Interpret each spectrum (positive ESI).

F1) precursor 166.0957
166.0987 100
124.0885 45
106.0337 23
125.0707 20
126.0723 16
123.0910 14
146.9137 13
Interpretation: Tentative composition C8H12N3O+. A better scan would help confirm this. Retention 9.1 min.

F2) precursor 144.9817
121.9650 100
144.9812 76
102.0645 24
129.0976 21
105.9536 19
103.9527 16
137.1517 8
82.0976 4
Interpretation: Tentative composition C2H7ClO3P+. Some main peaks are unassigned, so the spectrum may be mixed. Retention 9.1 min.

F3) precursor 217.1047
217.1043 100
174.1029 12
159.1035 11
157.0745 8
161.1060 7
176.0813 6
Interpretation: Reads as inorganic or metal-containing ion. A better scan would help confirm this. Estimated probability 0.75. Retention 9.2 min.

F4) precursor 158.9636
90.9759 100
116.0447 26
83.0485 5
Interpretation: Reads as salt cluster ion (C2H2O4Na3+). A better scan would help confirm this. Estimated probability 0.95. Retention 9.2 min.

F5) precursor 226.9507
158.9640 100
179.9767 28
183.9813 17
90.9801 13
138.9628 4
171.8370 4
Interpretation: Reads as salt cluster ion (C3HO4F3Na3+). A better scan would help confirm this. Estimated probability 0.95. Retention 9.3 min.

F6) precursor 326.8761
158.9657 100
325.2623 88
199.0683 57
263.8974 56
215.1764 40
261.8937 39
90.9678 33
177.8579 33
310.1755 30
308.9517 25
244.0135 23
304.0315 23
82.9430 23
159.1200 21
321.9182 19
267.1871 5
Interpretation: Reads as inorganic or metal-containing ion. A better scan would help confirm this. Estimated probability 0.74. Retention 9.3 min.

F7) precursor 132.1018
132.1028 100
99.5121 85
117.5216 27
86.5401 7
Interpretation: Tentative composition C6H14NO2+. A better scan would help confirm this. Retention 9.3 min.

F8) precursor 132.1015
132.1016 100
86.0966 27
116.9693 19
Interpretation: Ion C6H14NO2+, likely [M+H]+ of C6H13NO2; structure open. A better scan would help confirm this. Estimated probability 0.88. Retention 9.4 min.
Peak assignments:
86.0966 C5H12N+ loss of CH2O2
132.1016 precursor
Ranked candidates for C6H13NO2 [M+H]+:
Isoleucine, CCC(C)C(N)C(=O)O: 25%
Leucine, CC(C)CC(N)C(=O)O: 5%
not listed: 70%

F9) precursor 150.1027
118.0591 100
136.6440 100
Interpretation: Tentative composition C8H12N3+. A better scan would help confirm this. Retention 9.5 min.

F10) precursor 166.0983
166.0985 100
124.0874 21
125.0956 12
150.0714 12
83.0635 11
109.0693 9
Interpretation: Ion C8H12N3O+, likely [M+H]+ of C8H11N3O; structure open. A better scan would help confirm this. Estimated probability 0.78. Retention 9.5 min.
Peak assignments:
124.0874 C6H10N3+ loss of C2H2O
166.0985 precursor

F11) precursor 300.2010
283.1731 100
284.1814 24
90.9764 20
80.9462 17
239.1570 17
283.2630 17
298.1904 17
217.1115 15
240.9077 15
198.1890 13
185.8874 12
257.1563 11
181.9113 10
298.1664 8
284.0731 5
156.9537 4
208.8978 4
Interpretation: Composition C12H30NO7+; not identified further. A better scan would help confirm this. Retention 9.6 min.

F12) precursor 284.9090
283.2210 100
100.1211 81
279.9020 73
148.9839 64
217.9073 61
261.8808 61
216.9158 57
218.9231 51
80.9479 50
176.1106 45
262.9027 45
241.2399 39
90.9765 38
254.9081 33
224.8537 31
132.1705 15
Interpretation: Reads as inorganic or metal-containing ion. A better scan would help confirm this. Estimated probability 0.71. Retention 9.7 min.

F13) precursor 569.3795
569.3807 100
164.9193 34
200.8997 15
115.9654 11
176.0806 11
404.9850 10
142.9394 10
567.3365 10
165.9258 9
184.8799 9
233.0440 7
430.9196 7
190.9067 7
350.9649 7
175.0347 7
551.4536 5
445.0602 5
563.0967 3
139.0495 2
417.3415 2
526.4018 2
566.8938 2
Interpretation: Tentative composition C33H54NaO6+. Another ion of the same compound would help confirm this. Retention 9.7 min.

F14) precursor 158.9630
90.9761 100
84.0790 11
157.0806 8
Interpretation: Reads as salt cluster ion (C2H2O4Na3+). A better scan would help confirm this. Estimated probability 0.95. Retention 9.8 min.

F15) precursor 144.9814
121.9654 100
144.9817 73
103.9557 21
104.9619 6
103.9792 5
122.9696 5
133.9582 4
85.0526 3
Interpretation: Reads as inorganic or metal-containing ion. Estimated probability 0.80. Retention 9.8 min.

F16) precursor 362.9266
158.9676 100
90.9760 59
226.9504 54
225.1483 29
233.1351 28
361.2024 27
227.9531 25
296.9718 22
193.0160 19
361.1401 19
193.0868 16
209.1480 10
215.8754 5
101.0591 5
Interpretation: Reads as inorganic or metal-containing ion. Estimated probability 0.80. Retention 9.8 min.

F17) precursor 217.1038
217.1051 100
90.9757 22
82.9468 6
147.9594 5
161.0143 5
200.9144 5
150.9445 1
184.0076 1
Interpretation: Reads as inorganic or metal-containing ion. A better scan would help confirm this. Estimated probability 0.77. Retention 9.8 min.

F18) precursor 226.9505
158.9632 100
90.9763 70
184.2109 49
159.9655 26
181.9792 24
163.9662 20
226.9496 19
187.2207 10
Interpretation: Reads as inorganic or metal-containing ion. Estimated probability 0.80. Retention 9.8 min.

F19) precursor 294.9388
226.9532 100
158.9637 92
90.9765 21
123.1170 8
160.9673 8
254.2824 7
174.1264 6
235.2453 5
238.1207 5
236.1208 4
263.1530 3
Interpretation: Reads as salt cluster ion (C4O4F6Na3+). Estimated probability 0.97. Retention 9.9 min.

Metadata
Sample origin: Homo sapiens
Instrument: maXis
Study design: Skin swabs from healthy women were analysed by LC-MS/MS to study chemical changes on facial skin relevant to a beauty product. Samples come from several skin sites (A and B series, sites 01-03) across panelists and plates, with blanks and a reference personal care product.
This injection: extract: ethanol-water 1:1; clinical group: healthy; material: facial skin swab; method: C18 reverse phase, ESI positive, maXis
Study: Shiseido skin samples
